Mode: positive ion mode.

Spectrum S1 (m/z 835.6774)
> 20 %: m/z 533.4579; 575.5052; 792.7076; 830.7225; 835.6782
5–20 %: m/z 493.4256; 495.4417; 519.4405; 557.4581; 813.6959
The ion is C52H92NaO6+. This ion alone may not settle the call. Eluted at 593 s.

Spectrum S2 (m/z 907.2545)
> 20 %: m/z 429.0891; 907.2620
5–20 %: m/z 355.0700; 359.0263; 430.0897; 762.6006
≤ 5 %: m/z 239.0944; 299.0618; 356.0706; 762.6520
Reads as siloxane background ion. Eluted at 566 s.

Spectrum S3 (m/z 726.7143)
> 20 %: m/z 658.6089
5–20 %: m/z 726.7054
The ion is C49H92NO2+. This scan alone may not settle the call. Much of the strong signal is not assigned to this ion. Eluted at 527 s.

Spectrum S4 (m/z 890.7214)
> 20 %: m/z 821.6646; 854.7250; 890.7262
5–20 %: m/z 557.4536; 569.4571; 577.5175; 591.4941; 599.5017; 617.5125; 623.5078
Tentative composition C57H96NO6+. Class: Glycerolipids. Eluted at 584 s.
Peaks: m/z 557.4536 C36H61O4+ | m/z 569.4571 C37H61O4+ | m/z 577.5175 C37H69O4+ | m/z 591.4941 C37H67O5+ | m/z 599.5017 C39H67O4+ | m/z 617.5125 C39H69O5+ | m/z 623.5078 C41H67O4+ | m/z 821.6646 C53H89O6+ loss of C4H7N | m/z 890.7262 C57H96NO6+ precursor

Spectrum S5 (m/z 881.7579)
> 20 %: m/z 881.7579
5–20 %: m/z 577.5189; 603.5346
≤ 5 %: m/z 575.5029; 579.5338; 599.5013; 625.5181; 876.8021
Tentative composition C55H102NaO6+. Eluted at 642 s.
Peaks: m/z 625.5181 C39H70NaO4+ | m/z 881.7579 C55H102NaO6+ precursor

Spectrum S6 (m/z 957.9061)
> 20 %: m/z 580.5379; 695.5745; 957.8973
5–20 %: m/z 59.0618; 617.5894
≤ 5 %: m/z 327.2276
Tentative composition C61H117N2O5+. This ion alone may not settle the call. Eluted at 681 s.

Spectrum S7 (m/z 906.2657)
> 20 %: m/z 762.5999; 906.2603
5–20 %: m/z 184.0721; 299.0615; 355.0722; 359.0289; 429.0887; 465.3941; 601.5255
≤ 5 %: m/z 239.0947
Reads as siloxane background ion. This scan alone may not settle the call. Eluted at 565 s.

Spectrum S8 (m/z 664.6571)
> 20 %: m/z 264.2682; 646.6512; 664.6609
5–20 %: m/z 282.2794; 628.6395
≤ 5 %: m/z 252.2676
A weak lead: Cer 43:1;O2, C43H85NO3, [M+H]+. Eluted at 549 s.
Peaks: m/z 264.2682 C18H34N+ | m/z 282.2794 C18H36NO+ | m/z 628.6395 C43H82NO+ loss of 2 H2O | m/z 646.6512 C43H84NO2+ loss of H2O | m/z 664.6609 C43H86NO3+ precursor

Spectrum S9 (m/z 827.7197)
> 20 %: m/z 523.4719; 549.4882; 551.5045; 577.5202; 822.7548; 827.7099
Tentative composition C51H96NaO6+. Eluted at 623 s.

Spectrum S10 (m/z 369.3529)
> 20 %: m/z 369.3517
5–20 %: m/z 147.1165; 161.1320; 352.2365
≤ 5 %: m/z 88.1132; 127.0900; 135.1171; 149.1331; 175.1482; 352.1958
The ion is C27H45+. Eluted at 775 s.

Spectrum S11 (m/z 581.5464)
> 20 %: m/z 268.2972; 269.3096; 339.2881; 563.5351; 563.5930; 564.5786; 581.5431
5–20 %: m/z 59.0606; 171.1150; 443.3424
Reads as inorganic or metal-containing ion. Eluted at 512 s.

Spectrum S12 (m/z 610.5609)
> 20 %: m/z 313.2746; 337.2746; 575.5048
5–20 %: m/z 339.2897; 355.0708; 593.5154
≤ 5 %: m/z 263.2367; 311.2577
Formula candidates: C41H72NO2+, score 0.18. Eluted at 458 s.

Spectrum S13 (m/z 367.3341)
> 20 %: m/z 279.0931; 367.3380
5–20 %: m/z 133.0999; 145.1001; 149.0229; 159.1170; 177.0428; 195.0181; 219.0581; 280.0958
Tentative composition C27H43+. This scan alone may not settle the call. Eluted at 570 s.

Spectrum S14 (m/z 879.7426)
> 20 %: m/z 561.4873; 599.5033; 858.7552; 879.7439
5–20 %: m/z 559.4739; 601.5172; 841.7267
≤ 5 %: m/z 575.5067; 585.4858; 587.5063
Tentative composition C57H99O6+. Class: Glycerolipids. Eluted at 608 s.
Peaks: m/z 559.4739 C36H63O4+ | m/z 561.4873 C36H65O4+ | m/z 575.5067 C37H67O4+ | m/z 585.4858 C38H65O4+ | m/z 587.5063 C38H67O4+ | m/z 599.5033 C39H67O4+ | m/z 601.5172 C39H69O4+ | m/z 841.7267 C54H97O6+ loss of C3H2 | m/z 879.7439 C57H99O6+ precursor

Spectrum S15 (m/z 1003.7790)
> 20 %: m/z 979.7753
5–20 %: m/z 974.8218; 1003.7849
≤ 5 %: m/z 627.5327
Tentative composition C65H104NaO6+. Eluted at 625 s.

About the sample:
Sample origin: Mus musculus
Material: plasma
Treatment: maternal Western high-fat diet, no BPA
Time: 10 months
Study: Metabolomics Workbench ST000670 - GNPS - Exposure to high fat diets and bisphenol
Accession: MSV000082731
